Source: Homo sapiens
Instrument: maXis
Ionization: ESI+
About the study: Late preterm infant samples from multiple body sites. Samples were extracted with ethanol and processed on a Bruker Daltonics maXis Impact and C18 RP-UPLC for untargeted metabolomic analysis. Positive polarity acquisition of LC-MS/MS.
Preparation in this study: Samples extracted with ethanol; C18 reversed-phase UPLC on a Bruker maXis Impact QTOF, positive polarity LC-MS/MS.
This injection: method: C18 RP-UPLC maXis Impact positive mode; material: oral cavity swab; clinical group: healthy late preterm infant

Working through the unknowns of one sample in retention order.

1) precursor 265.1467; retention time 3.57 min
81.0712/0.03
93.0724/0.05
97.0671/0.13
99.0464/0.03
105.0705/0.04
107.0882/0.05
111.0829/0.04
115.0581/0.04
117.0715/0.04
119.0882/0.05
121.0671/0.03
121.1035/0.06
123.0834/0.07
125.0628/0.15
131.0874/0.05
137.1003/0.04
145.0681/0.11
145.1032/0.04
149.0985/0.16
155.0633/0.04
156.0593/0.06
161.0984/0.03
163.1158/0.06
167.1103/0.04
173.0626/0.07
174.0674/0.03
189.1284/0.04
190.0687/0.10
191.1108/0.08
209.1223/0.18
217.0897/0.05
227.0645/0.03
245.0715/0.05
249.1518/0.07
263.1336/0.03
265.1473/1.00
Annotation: Precursor loses C6H10O4 to 119.0882. Tentative composition C15H21O4+. A better scan would help confirm this.

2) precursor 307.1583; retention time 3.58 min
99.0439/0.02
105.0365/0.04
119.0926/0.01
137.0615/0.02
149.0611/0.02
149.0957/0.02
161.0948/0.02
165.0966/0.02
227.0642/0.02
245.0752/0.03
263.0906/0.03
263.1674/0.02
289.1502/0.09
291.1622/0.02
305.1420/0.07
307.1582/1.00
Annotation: Precursor loses H2O to 289.1502, CO2 to 263.1674. Tentative composition C17H23O5+. A better scan would help confirm this.

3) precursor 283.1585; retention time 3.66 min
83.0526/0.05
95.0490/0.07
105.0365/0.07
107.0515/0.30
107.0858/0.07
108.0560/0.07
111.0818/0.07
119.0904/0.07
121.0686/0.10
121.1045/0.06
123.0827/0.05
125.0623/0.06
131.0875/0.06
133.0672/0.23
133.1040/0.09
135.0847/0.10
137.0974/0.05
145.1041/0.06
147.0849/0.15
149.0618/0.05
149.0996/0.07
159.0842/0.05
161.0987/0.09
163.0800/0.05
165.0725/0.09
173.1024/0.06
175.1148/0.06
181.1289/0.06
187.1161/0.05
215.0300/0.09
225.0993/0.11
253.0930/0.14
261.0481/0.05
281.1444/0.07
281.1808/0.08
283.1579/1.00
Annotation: Precursor loses C6H10O5 to 121.1045. Formula candidates: C13H23N4OS+ 0.11.

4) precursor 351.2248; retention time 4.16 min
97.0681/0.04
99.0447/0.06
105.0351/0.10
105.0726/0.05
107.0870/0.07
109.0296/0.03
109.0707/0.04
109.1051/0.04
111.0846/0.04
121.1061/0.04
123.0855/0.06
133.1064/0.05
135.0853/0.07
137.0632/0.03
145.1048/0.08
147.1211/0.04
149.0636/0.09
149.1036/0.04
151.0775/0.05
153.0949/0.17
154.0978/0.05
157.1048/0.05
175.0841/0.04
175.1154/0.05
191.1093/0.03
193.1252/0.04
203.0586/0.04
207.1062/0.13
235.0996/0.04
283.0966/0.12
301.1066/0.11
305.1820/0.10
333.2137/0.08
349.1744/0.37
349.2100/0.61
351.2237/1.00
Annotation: Precursor loses H2O to 333.2137, C2H6O to 305.1820. Low-mass fragments fit 107.0870 C8H11+.

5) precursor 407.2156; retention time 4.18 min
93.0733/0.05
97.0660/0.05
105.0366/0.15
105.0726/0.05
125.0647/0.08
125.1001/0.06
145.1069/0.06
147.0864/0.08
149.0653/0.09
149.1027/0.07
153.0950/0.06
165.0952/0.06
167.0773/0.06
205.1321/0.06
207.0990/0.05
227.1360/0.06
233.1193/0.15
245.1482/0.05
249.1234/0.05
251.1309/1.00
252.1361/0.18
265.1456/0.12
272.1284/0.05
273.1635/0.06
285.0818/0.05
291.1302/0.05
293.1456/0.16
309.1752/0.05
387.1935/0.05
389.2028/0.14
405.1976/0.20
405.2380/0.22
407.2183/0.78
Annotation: Precursor loses H2O to 389.2028. Formula candidates: C22H29F2N2O3+ 0.82. The first would be C22H28F2N2O3 as [M+H]+.

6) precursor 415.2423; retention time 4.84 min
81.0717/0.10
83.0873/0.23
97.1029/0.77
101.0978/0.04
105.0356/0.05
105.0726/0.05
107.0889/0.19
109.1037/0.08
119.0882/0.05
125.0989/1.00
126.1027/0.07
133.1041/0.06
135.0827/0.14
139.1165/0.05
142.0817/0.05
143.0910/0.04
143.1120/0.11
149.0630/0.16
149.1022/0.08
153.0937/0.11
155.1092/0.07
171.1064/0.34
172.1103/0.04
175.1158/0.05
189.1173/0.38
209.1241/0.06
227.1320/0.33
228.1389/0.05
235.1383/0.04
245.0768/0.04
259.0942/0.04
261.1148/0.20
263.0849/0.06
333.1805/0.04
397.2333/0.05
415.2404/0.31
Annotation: Low-mass fragments fit 97.1029 C7H13+, 83.0873 C6H11+, 81.0717 C6H9+.

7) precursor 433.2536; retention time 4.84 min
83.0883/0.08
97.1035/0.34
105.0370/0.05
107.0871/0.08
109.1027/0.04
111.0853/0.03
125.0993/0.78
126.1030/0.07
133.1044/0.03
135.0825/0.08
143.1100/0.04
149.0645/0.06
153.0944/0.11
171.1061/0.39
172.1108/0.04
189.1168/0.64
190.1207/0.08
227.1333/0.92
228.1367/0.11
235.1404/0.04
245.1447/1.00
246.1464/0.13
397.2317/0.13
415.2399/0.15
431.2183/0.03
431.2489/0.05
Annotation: Precursor loses H2O to 415.2399, 2 H2O to 397.2317. Low-mass fragments fit 107.0871 C8H11+.

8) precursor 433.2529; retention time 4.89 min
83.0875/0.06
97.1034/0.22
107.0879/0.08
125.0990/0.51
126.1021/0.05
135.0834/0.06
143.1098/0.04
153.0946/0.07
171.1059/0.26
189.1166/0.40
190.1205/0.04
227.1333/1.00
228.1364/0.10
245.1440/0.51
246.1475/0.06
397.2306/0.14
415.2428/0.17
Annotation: Precursor loses H2O to 415.2428, 2 H2O to 397.2306. Low-mass fragments fit 83.0875 C6H11+.

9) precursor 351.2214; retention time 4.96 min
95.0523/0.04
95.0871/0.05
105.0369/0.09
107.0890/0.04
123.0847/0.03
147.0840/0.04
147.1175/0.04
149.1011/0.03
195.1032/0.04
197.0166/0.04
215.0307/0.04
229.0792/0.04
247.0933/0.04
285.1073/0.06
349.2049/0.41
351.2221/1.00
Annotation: Low-mass fragments fit 95.0871 C7H11+. Formula candidates: C17H35O5S+ 0.09.

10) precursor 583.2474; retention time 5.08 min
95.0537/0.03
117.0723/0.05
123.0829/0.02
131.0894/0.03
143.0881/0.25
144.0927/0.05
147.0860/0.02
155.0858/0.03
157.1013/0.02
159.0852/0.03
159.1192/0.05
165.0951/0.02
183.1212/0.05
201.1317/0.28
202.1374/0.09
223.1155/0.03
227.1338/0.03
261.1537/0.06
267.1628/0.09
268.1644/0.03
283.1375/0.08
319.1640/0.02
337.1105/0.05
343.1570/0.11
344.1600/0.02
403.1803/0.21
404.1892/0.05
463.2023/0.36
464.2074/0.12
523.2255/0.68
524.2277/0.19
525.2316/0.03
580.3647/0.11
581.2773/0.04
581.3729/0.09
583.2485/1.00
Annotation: Precursor loses C2H4O2 to 523.2255, C6H12O6 to 403.1803.

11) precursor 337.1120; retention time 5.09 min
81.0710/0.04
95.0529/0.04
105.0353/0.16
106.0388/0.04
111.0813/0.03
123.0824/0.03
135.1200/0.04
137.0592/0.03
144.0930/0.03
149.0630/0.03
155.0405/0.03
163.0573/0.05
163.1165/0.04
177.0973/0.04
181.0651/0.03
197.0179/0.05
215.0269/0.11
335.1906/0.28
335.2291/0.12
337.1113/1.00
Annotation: Low-mass fragments fit 123.0824 C8H11O+, 81.0710 C6H9+.

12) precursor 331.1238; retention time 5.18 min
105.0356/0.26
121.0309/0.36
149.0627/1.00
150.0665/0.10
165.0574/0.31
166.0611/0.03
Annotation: Formula candidates: C16H19N4O2S+ 0.23.

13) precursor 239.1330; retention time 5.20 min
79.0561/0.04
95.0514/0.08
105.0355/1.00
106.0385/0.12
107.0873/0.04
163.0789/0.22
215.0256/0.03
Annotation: Formula candidates: C11H19N4S+ 0.12.

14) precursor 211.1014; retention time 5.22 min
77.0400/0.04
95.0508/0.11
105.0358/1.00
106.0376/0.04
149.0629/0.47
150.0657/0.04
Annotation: Formula candidates: C8H19O4S+ 0.23.

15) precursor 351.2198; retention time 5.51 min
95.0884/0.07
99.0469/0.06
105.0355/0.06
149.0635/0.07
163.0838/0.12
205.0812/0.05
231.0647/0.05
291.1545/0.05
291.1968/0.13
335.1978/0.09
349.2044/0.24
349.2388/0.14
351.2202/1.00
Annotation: Precursor loses C2H4O2 to 291.1968. The ion is C20H31O5+. A better scan would help confirm this.

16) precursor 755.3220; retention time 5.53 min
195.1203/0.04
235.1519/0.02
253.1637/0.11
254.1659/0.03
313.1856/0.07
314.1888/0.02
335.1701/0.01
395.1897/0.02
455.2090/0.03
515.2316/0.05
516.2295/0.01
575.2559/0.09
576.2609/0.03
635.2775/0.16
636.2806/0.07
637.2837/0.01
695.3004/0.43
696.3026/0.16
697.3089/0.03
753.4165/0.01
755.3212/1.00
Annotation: Precursor loses C2H4O2 to 695.3004, C6H12O6 to 575.2559.
